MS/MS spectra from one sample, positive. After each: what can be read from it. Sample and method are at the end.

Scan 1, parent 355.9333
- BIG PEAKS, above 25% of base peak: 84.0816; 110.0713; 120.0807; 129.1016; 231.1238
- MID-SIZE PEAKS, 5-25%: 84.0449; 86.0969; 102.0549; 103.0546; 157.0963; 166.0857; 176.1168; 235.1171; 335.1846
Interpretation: Small ions: 103.0546 C8H7+, 102.0549 C4H8NO2+, 86.0969 C5H12N+, 84.0449 C4H6NO+. No formula scored well. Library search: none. Elutes at 2.5 min.

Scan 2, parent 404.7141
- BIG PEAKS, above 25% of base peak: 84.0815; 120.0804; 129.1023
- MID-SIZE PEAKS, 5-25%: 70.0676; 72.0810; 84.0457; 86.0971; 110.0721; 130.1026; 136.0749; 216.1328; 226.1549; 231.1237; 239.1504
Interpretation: Small ions: 72.0810 C4H10N+. No formula scored well. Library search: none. Elutes at 2.6 min.

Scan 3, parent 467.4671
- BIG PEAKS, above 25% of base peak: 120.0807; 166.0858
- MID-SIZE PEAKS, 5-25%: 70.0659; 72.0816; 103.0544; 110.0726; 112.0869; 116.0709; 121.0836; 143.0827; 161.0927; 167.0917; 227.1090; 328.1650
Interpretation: Small ions: 116.0709 C5H10NO2+, 112.0869 C5H10N3+, 103.0544 C8H7+. No formula scored well. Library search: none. Elutes at 2.6 min.

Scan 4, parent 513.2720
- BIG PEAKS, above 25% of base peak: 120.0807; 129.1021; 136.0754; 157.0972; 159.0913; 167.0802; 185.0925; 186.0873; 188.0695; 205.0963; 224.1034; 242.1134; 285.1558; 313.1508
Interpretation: Small ions: 159.0913 C10H11N2+, 157.0972 C7H13N2O2+, 136.0754 C8H10NO+. Commonly read as 159.0913 (tryptophan immonium), 136.0754 (tyrosine immonium), though other structures fit. No formula scored well. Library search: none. Elutes at 2.6 min.

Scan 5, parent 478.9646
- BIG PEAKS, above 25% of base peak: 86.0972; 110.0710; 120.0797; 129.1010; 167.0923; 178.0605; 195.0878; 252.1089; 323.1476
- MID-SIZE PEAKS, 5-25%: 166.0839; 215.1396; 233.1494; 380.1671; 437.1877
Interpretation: Small ions: 167.0923 C7H11N4O+, 110.0710 C5H8N3+. Commonly read as 110.0710 (histidine immonium), though other structures fit. No formula scored well. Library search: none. Elutes at 2.6 min.

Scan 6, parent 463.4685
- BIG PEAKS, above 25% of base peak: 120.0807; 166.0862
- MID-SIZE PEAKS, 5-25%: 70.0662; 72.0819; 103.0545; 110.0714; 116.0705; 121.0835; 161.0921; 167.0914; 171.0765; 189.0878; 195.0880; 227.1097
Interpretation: Small ions: 166.0862 C9H12NO2+, 161.0921 C6H13N2O3+, 116.0705 C5H10NO2+, 103.0545 C8H7+. No formula scored well. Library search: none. Elutes at 2.7 min.

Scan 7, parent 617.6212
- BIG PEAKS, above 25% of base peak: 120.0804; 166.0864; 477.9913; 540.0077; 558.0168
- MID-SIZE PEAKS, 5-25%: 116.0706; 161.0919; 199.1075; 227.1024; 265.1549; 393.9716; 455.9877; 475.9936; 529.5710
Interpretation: Small ions: 166.0864 C9H12NO2+, 161.0919 C6H13N2O3+, 116.0706 C5H10NO2+. No formula scored well. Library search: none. Elutes at 2.7 min.

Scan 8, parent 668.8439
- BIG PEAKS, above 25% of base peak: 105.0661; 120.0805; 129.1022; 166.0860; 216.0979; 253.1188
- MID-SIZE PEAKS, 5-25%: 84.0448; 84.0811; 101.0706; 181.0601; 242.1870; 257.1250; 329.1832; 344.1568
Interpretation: Small ions: 105.0661 C3H9N2O2+, 101.0706 C4H9N2O+, 84.0811 C5H10N+, 84.0448 C4H6NO+. Commonly read as 84.0811 (lysine or pipecolate immonium), 84.0448 (glutamate or glutamine fragment), though other structures fit. No formula scored well. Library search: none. Elutes at 2.7 min.

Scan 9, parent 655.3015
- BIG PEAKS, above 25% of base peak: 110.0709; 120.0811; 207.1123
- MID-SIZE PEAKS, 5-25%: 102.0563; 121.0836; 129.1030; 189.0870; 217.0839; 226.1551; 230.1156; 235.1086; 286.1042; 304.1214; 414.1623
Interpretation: Small ions: 110.0709 C5H8N3+. Commonly read as 110.0709 (histidine immonium), though other structures fit. No formula scored well. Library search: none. Elutes at 2.8 min.

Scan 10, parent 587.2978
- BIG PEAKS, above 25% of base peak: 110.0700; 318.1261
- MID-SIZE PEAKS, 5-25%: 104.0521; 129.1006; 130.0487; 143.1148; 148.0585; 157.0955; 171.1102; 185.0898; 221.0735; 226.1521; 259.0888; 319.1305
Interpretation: No formula scored well. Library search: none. Elutes at 2.9 min.

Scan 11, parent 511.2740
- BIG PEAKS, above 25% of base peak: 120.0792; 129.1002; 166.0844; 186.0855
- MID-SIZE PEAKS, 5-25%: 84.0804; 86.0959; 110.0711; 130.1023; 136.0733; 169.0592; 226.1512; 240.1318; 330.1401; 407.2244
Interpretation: Small ions: 110.0711 C5H8N3+, 86.0959 C5H12N+, 84.0804 C5H10N+. No formula scored well. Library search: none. Elutes at 2.9 min.

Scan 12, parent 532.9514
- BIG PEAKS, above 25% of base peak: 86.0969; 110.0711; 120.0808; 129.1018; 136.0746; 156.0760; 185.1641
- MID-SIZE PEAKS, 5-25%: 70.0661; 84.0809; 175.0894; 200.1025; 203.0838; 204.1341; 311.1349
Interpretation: Small ions: 156.0760 C6H10N3O2+, 110.0711 C5H8N3+, 86.0969 C5H12N+, 84.0809 C5H10N+. Commonly read as 110.0711 (histidine immonium), 86.0969 (leucine or isoleucine immonium), 84.0809 (lysine or pipecolate immonium), though other structures fit. No formula scored well. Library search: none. Elutes at 3.0 min.

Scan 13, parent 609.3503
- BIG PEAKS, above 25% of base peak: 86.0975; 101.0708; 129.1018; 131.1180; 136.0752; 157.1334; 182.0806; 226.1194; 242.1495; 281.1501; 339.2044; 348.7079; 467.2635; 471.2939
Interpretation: Small ions: 157.1334 C8H17N2O+, 136.0752 C8H10NO+, 131.1180 C6H15N2O+, 101.0708 C4H9N2O+. Commonly read as 136.0752 (tyrosine immonium), though other structures fit. No formula scored well. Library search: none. Elutes at 3.2 min.

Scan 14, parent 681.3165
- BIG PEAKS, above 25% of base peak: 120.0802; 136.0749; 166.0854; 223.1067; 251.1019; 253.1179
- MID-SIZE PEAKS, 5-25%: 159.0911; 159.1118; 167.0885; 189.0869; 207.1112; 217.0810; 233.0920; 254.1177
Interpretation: Small ions: 159.0911 C10H11N2+. Commonly read as 159.0911 (tryptophan immonium), though other structures fit. No formula scored well. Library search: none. Elutes at 3.3 min.

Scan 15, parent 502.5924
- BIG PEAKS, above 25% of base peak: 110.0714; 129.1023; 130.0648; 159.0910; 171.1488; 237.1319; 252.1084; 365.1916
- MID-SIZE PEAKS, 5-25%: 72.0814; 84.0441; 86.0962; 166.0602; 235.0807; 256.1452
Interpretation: Small ions: 171.1488 C9H19N2O+, 159.0910 C10H11N2+, 130.0648 C9H8N+, 86.0962 C5H12N+, 84.0441 C4H6NO+. Commonly read as 159.0910 (tryptophan immonium), 130.0648 (indole methylene), 86.0962 (leucine or isoleucine immonium), though other structures fit. No formula scored well. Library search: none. Elutes at 3.3 min.

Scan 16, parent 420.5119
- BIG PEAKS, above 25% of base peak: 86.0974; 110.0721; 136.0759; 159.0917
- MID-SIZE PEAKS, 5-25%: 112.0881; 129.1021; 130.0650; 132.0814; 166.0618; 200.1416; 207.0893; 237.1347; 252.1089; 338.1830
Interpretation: Small ions: 159.0917 C10H11N2+, 136.0759 C8H10NO+, 130.0650 C9H8N+. Commonly read as 159.0917 (tryptophan immonium), 136.0759 (tyrosine immonium), though other structures fit. No formula scored well. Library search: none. Elutes at 3.5 min.

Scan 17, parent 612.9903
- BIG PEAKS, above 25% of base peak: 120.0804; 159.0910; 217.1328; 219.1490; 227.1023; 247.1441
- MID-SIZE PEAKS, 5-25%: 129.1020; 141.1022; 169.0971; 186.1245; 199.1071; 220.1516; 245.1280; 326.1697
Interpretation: Small ions: 169.0971 C8H13N2O2+, 159.0910 C10H11N2+, 141.1022 C7H13N2O+. Commonly read as 159.0910 (tryptophan immonium), though other structures fit. No formula scored well. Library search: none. Elutes at 3.8 min.

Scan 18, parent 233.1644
- BIG PEAKS, above 25% of base peak: 120.0800
- MID-SIZE PEAKS, 5-25%: 103.0537 [C8H7+]; 121.0846
Interpretation: Best ion formula, uncertain: C14H21N2O+. Possibly formed in the source. Confidence 0.85. Elutes at 3.8 min.

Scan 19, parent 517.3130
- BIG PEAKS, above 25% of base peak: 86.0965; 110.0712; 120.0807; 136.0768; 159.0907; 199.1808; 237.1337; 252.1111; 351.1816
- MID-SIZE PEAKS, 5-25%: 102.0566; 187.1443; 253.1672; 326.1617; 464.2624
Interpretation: Small ions: 159.0907 C10H11N2+, 110.0712 C5H8N3+, 86.0965 C5H12N+. Commonly read as 159.0907 (tryptophan immonium), 110.0712 (histidine immonium), 86.0965 (leucine or isoleucine immonium), though other structures fit. No formula scored well. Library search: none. Elutes at 3.9 min.

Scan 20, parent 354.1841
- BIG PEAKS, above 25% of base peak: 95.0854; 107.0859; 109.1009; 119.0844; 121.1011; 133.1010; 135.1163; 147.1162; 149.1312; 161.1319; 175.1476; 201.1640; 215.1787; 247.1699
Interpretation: Small ions: 161.1319 C12H17+, 147.1162 C11H15+, 135.1163 C10H15+, 133.1010 C10H13+, 121.1011 C9H13+, 109.1009 C8H13+, 107.0859 C8H11+, 95.0854 C7H11+. Ranked ion formulas (unconfirmed): C17H28N3O3S+ 0.24. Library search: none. Elutes at 5.3 min.

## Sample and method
Species: Mus musculus
Instrument: impact
Method: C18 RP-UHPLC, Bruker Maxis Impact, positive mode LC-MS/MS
